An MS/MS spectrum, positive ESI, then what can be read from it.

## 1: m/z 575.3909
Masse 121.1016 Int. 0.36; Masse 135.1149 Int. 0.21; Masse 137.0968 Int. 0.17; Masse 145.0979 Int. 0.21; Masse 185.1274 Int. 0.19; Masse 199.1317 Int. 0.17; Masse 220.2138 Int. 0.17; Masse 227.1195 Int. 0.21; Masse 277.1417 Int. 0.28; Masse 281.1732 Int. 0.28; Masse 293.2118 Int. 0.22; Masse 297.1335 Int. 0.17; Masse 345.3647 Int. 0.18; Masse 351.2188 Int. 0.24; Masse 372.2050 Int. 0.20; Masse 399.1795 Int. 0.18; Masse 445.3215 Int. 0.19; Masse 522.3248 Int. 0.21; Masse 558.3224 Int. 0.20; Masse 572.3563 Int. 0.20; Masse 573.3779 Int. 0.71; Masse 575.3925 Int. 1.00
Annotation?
Fragments with one fitting formula: 137.0968 C9H13O+, 121.1016 C9H13+. It comes off at 9.5 min.

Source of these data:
The study covers: Homo sapiens, Rattus norvegicus
Instrument: maXis
Preparation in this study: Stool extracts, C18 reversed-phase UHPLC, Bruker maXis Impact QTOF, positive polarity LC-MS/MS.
Material: stool
Method: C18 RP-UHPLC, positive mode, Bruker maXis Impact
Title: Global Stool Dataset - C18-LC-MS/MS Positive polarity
